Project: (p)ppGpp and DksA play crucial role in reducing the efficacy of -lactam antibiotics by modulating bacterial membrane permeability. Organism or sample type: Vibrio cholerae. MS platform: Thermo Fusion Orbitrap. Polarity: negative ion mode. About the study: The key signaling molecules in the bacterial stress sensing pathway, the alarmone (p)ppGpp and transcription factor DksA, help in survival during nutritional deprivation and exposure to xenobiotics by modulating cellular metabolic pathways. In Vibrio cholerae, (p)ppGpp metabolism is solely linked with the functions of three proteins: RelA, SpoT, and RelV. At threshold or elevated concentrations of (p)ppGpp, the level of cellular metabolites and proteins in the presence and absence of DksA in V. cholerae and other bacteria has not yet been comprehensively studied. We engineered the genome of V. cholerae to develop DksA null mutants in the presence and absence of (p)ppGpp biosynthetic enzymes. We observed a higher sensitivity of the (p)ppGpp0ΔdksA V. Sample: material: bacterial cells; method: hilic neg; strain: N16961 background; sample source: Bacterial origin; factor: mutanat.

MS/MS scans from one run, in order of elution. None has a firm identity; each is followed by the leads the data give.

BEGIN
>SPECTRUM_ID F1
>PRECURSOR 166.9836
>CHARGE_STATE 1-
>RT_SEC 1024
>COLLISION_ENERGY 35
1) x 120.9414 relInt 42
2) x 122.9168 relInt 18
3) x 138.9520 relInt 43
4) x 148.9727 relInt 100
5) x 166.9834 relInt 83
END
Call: Reads as inorganic or metal-containing ion. A better scan would help confirm this.

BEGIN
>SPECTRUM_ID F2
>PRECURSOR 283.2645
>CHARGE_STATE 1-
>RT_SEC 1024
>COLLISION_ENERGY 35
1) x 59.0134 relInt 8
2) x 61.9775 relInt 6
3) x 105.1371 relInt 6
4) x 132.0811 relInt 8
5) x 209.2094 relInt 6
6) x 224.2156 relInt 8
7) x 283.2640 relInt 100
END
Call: Best ion formula, uncertain: C18H35O2-.

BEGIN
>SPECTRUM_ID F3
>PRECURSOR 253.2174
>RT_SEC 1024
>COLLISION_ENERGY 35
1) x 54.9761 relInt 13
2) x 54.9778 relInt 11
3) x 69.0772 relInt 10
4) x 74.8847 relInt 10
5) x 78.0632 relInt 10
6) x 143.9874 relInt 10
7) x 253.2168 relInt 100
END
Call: Best ion formula, uncertain: C16H29O2-.

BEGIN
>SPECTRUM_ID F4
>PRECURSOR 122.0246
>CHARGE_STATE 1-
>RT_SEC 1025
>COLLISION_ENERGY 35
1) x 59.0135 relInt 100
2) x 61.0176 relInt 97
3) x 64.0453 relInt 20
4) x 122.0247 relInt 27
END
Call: Ion formula C6H4NO2-; adduct and structure open. A better scan would help confirm this.

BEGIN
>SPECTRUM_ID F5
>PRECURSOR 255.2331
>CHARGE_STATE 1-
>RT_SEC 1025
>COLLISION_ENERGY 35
1) x 59.0135 relInt 100 annotation C2H3O2-
2) x 60.0167 relInt 5
3) x 71.0100 relInt 3
4) x 95.1176 relInt 3
5) x 98.0997 relInt 3
6) x 161.8402 relInt 3
7) x 232.2516 relInt 3
8) x 255.2325 relInt 75 annotation C16H31O2- (precursor)
END
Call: C16H31O2-; most likely C16H32O2 as [M-H]-. No structure assigned.

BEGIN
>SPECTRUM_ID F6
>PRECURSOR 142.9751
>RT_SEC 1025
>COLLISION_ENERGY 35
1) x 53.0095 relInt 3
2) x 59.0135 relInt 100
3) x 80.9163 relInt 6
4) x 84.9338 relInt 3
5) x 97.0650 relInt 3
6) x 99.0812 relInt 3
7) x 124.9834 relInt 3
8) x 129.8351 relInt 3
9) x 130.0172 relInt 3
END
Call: Best ion formula, uncertain: C2H4ClO5-. Another ion of the same compound would help confirm this. The spectrum may be mixed.

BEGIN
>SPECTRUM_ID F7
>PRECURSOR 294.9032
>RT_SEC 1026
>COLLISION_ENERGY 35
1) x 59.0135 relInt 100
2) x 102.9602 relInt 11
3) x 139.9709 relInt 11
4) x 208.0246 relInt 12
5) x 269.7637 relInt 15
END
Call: Reads as salt cluster ion (C4H6O8ClK2-). A better scan would help confirm this.

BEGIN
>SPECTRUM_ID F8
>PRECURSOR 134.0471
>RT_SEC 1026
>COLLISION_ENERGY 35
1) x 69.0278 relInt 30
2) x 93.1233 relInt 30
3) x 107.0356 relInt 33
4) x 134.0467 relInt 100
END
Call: Best ion formula, uncertain: C5H4N5-.

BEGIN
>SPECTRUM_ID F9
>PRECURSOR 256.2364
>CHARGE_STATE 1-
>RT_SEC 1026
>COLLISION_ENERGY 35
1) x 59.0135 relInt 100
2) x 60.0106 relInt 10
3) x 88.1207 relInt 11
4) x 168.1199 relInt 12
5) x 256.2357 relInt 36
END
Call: C16H31O2-; most likely C16H32O2 as [M-H]-. No structure assigned. What was isolated is the M+1 isotope of that ion.

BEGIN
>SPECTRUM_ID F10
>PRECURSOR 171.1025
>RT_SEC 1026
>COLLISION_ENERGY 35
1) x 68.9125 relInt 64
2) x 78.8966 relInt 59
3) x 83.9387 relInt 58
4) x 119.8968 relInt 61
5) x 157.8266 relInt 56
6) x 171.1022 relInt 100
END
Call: Best ion formula, uncertain: C9H15O3-. A better scan would help confirm this. Some main peaks are unassigned, so the spectrum may be mixed.

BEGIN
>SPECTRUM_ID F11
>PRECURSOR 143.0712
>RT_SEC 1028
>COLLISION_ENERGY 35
1) x 50.0641 relInt 3
2) x 53.9870 relInt 3
3) x 57.0340 relInt 3
4) x 59.0135 relInt 100 annotation C2H3O2- (C5H8O lost)
5) x 80.9164 relInt 4
6) x 110.9540 relInt 3
END
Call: C7H11O3-; most likely C7H12O3 as [M-H]-. No structure assigned. The spectrum may be mixed.

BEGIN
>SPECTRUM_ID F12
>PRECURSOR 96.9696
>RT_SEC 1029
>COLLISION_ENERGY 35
1) x 51.0085 relInt 8
2) x 58.9976 relInt 8
3) x 60.9928 relInt 100 annotation CHO3- (HCl lost)
4) x 63.0451 relInt 8
5) x 68.0929 relInt 10
6) x 78.9587 relInt 57 annotation CClO2- (H2O lost)
END
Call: CH2ClO3-; most likely CH3ClO3 as [M-H]-. No structure assigned. A better scan would help confirm this.
Candidates, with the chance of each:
- chloromethanetriol, OC(O)(O)Cl as [M-H]- (28%)
- Carbonic acid, O=C(O)O as [M+Cl]- (8%)
- not listed (64%)

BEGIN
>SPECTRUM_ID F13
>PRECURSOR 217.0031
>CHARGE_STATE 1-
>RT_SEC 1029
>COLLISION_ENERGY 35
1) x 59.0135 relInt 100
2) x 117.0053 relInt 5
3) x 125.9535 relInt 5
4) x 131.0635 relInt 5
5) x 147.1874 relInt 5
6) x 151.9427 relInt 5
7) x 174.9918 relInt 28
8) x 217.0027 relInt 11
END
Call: Mass differences fit C2H2O to 174.9918.

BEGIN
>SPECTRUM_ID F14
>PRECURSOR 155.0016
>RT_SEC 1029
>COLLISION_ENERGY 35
1) x 59.0135 relInt 100 annotation C2H3O2- (CH4O3S lost)
2) x 76.9695 relInt 2
END
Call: Best ion formula, uncertain: C3H7O5S-. This spectrum alone may not be enough to confirm it.
Candidates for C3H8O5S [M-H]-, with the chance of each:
- LLQ, O=S(=O)(O)CC(O)CO (45%)
- 2,2-dihydroxypropane-1-sulfonic acid, CC(O)(O)CS(=O)(=O)O (3%)
- not listed (52%)

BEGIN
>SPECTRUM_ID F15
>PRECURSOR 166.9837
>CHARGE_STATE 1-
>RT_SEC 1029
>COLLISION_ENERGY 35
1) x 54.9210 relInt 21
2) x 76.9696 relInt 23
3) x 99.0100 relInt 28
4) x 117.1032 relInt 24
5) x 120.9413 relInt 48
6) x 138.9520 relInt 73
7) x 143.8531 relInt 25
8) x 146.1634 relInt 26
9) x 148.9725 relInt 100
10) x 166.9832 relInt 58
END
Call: Reads as inorganic or metal-containing ion.
